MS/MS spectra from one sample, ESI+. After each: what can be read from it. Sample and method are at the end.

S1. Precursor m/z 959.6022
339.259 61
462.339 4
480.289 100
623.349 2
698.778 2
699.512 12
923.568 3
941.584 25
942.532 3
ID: Probably LPE 18:1, C23H46NO7P, as [2M+H]+. This ion alone may not settle the call. (p = 0.80). tR 18.4 min.

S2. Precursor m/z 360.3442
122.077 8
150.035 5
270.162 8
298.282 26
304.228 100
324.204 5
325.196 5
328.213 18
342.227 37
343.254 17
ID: Tentative composition C21H46NO3+. tR 18.5 min.

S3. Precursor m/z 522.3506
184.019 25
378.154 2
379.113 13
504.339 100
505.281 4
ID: Ion formula C26H53NO7P+; adduct and structure open. This scan alone may not settle the call. (p = 0.98). tR 18.6 min.
Annotated peaks: 504.339 C26H51NO6P+

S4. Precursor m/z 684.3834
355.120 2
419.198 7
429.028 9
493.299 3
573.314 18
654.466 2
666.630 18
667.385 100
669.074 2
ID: Tentative formulas, best first: C42H54NO7+ 0.28. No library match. tR 18.7 min.

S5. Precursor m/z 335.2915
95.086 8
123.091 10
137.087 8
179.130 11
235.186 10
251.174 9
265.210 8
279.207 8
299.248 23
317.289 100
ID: Ion formula C22H39O2+; adduct and structure open. This scan alone may not settle the call. Much of the strong signal is not assigned to this ion. tR 18.8 min.

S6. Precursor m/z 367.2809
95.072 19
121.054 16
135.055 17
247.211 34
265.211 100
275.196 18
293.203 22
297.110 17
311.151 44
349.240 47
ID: Tentative composition C22H39O4+. This scan alone may not settle the call. Much of the strong signal is not assigned to this ion. tR 18.8 min.

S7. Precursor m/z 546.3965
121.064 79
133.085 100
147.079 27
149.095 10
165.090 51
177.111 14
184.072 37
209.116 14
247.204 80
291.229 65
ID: Low-mass fragments fit 149.095 C10H13O+, 133.085 C6H13O3+, 121.064 C8H9O+. Commonly read as 133.085 (polyethylene glycol unit), though other structures fit. Tentative formulas, best first: C29H56NO8+ 0.44. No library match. tR 18.8 min.

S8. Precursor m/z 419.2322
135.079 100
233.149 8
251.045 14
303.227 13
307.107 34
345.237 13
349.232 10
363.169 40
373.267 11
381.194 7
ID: Ion C24H36O4P+, likely [M+H]+ of C24H35O4P; structure open. (p = 0.77). tR 18.8 min.
Annotated peaks: 135.079 C9H11O+; 251.045 C12H12O4P+; 307.107 C16H20O4P+; 363.169 C20H28O4P+

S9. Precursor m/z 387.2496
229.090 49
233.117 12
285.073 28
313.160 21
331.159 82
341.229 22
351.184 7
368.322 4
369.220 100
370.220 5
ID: Tentative composition C24H35O4+. This scan alone may not settle the call. Much of the strong signal is not assigned to this ion. tR 19.0 min.

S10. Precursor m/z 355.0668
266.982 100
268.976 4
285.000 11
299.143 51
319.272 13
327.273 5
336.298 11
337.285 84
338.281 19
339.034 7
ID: Likely siloxane background ion. This scan alone may not settle the call. (p = 0.93). tR 19.1 min.

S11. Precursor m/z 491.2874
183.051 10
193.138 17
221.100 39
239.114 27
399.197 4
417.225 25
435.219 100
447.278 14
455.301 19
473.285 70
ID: Tentative composition C30H44KO3+. This ion alone may not settle the call. Much of the strong signal is not assigned to this ion. tR 19.2 min.

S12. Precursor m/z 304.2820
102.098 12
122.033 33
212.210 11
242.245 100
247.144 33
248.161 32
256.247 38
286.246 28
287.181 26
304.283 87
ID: Tentative composition C17H38NO3+. tR 19.3 min.

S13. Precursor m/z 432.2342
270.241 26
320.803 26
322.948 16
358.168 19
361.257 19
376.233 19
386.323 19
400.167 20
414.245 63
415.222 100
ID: Tentative composition C24H34NO6+. This scan alone may not settle the call. Much of the strong signal is not assigned to this ion. tR 19.3 min.

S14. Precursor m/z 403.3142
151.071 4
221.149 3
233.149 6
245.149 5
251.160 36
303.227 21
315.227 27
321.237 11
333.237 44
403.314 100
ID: Tentative formulas, best first: C24H44NaO3+ 0.11. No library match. tR 19.3 min.

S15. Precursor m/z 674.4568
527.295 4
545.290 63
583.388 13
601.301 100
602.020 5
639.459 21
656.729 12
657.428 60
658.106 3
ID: Tentative composition C39H64NO8+. This scan alone may not settle the call. Much of the strong signal is not assigned to this ion. tR 19.3 min.

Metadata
Organism: Homo sapiens
Instrument: LTQ Orbitrap Velos
Study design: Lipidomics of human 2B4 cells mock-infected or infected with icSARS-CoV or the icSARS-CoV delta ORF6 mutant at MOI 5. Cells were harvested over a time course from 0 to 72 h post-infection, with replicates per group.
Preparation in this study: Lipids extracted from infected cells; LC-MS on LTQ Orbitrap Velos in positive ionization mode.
Material: cells
Method: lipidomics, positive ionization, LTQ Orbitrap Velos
Treatment: mock infection
Strain: 2B4
Time: 24 h post-infection
Dose: MOI 5
Data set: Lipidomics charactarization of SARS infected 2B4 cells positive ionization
